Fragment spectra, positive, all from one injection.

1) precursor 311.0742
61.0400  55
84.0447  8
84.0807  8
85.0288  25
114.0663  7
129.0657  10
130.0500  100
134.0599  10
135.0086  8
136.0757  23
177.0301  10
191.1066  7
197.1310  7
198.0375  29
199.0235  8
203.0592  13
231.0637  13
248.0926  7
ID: Fragments with one fitting formula: 136.0757 C8H10NO+, 130.0500 C5H8NO3+, 85.0288 C4H5O2+. tR 120 s.

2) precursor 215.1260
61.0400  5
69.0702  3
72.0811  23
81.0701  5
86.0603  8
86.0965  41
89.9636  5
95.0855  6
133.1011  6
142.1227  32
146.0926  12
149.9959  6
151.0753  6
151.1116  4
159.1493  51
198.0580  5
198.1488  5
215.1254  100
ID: Fragments with one fitting formula: 142.1227 C8H16NO+, 86.0965 C5H12N+, 72.0811 C4H10N+. tR 122 s.

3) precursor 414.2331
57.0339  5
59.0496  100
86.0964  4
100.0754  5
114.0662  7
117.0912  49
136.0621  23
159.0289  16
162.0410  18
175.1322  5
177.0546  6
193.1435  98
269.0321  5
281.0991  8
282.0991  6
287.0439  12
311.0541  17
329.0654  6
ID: Candidate ion formulas, none certain: C17H36NO10+ (score 0.46, explains 56%). Fragments with one fitting formula: 162.0410 C6H4N5O+, 117.0912 C6H13O2+, 59.0496 C3H7O+. tR 123 s.

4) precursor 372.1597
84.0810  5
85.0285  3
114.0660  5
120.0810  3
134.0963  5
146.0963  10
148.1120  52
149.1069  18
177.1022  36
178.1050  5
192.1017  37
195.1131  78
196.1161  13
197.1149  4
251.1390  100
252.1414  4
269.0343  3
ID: Fragments with one fitting formula: 149.1069 C9H13N2+, 148.1120 C10H14N+, 146.0963 C10H12N+. tR 123 s.

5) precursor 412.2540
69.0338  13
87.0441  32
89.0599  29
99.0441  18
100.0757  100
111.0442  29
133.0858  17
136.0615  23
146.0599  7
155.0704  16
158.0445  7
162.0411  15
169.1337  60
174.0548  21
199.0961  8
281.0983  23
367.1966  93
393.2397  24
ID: Precursor loses C2H7N to 367.1966. Fragments with one fitting formula: 169.1337 C9H17N2O+, 100.0757 C5H10NO+, 87.0441 C4H7O2+. tR 126 s.

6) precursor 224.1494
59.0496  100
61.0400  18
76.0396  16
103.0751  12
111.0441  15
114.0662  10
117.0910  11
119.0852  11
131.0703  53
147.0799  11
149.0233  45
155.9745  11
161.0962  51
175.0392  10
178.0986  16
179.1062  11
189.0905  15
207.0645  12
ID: Fragments with one fitting formula: 117.0910 C6H13O2+, 76.0396 C2H6NO2+, 59.0496 C3H7O+. tR 127 s.

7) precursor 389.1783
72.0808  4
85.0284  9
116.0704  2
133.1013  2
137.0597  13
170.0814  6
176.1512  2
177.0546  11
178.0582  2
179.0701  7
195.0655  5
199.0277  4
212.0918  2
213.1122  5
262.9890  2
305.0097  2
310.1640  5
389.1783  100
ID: Tentative composition C16H30NaO9+. Another ion of the same compound would help confirm this. tR 128 s.

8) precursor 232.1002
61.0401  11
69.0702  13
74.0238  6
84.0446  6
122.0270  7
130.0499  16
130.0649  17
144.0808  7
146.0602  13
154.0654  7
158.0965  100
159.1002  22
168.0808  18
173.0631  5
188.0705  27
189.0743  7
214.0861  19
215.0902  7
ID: Composition C10H18NO3S+; not identified further. A better scan would help confirm this. tR 129 s.

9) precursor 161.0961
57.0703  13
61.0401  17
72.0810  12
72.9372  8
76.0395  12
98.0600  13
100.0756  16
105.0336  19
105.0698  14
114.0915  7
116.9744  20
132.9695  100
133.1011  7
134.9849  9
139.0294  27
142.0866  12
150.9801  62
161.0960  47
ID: Tentative composition C11H13O+. Much of the strong signal is not assigned to this ion. tR 130 s.

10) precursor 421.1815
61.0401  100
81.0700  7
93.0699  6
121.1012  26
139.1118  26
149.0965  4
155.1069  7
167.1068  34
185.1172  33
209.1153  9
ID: Fragments with one fitting formula: 139.1118 C9H15O+, 121.1012 C9H13+, 81.0700 C6H9+. tR 135 s.

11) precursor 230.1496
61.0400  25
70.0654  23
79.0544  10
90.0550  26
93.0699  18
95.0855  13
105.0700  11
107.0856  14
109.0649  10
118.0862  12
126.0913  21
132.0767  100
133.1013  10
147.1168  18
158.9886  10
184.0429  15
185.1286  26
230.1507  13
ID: Likely formula C10H19N3O3 ([M+H]+, ion C10H20N3O3+). A better scan would help confirm this. tR 137 s.

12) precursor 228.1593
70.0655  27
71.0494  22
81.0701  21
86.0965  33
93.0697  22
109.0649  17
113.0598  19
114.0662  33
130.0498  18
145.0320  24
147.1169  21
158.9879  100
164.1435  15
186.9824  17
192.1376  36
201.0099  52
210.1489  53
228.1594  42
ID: Composition C12H22NO3+; not identified further. tR 138 s.

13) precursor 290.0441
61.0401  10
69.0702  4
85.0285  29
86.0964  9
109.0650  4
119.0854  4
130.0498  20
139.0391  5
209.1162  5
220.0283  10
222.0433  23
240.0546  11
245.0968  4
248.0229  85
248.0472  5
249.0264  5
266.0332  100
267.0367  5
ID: Fragments with one fitting formula: 130.0498 C5H8NO3+, 86.0964 C5H12N+, 85.0285 C4H5O2+. tR 138 s.

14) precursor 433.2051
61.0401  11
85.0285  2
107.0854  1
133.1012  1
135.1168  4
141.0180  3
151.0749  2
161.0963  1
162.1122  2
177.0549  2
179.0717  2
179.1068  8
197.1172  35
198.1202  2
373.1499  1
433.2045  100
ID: Likely formula C18H34O10 ([M+Na]+, ion C18H34NaO10+). Another ion of the same compound would help confirm this. tR 143 s.

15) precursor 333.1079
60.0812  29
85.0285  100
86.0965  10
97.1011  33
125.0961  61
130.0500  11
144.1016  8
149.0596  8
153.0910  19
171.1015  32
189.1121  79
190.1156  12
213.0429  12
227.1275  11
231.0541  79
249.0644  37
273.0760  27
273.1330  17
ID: Fragments with one fitting formula: 125.0961 C8H13O+, 97.1011 C7H13+, 85.0285 C4H5O2+. tR 159 s.

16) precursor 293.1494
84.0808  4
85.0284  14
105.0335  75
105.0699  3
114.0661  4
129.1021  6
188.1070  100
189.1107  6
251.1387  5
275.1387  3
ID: Likely 2-acetamido-6-benzamidohexanoic acid, CC(=O)NC(CCCCNC(=O)c1ccccc1)C(=O)O (C15H20N2O4, [M+H]+). Class: Benzene and substituted derivatives. tR 166 s.
Chance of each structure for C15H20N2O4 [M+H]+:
2-acetamido-6-benzamidohexanoic acid, CC(=O)NC(CCCCNC(=O)c1ccccc1)C(=O)O 74%
not listed 26%

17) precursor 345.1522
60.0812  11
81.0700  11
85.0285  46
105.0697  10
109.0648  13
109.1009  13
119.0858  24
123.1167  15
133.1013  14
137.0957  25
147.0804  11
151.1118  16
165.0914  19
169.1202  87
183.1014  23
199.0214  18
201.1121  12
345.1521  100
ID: Tentative composition C14H26NaO8+. tR 168 s.

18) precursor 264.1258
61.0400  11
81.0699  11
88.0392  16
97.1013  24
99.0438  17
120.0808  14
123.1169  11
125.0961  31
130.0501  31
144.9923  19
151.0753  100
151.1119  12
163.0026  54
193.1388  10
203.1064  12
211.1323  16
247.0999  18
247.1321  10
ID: Likely formula C11H21NO4S ([M+H]+, ion C11H22NO4S+). Class: Carboxylic acids and derivatives. A better scan would help confirm this. tR 181 s.
Chance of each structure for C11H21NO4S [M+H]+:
CCCCCC(CC(=O)O)SCC(N)C(=O)O (in silico) 12%
8-(2-amino-2-carboxyethyl)sulfanyloctanoic acid, NC(CSCCCCCCCC(=O)O)C(=O)O 9%
not listed 79%

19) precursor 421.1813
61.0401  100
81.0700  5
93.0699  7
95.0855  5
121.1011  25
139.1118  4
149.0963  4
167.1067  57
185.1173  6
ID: Candidate ion formulas, none certain: C17H29N2O10+ (score 0.83, explains 97%). Top candidate: [M+H]+ of C17H28N2O10. Fragments with one fitting formula: 121.1011 C9H13+, 93.0699 C7H9+, 81.0700 C6H9+. tR 181 s.

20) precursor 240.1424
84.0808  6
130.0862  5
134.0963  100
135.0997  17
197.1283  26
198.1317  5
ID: Likely formula C12H18N2O3 ([M+H]+, ion C12H19N2O3+). Class: Carboxylic acids and derivatives. What was isolated is the M+1 isotope of that ion. tR 185 s.

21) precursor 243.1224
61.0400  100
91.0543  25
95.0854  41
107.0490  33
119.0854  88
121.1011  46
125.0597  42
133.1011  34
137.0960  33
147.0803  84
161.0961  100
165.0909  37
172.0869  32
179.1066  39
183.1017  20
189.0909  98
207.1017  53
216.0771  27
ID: Composition C12H19O5+; not identified further. tR 192 s.

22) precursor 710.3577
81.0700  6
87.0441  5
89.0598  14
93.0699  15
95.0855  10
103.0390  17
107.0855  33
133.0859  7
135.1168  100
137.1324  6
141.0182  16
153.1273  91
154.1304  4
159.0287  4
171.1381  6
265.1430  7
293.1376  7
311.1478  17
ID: Likely formula C32H52O16 ([M+NH4]+, ion C32H56NO16+). tR 194 s.

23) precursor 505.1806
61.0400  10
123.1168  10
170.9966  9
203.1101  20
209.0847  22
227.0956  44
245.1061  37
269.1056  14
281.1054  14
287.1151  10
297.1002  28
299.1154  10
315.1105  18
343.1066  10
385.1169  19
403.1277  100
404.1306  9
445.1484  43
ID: Fragments with one fitting formula: 123.1168 C9H15+. tR 195 s.

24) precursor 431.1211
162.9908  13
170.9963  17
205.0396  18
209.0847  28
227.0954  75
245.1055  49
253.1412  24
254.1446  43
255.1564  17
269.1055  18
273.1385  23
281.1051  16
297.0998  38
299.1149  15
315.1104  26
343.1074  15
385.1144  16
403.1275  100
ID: Reads as metal adduct ion. tR 196 s.

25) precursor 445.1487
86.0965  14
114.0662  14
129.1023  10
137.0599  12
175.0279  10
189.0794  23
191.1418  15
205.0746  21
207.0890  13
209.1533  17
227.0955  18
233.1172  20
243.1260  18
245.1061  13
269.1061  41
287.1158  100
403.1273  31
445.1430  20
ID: Fragments with one fitting formula: 129.1023 C6H13N2O+, 114.0662 C4H8N3O+, 86.0965 C5H12N+. tR 197 s.

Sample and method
Sample origin: Homo sapiens
Mass spectrometer: Q Exactive
Study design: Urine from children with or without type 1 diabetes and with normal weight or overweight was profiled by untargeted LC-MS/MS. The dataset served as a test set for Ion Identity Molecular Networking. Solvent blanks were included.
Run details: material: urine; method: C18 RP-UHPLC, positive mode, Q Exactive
Study: IIN - Seed Urine Data
Accession: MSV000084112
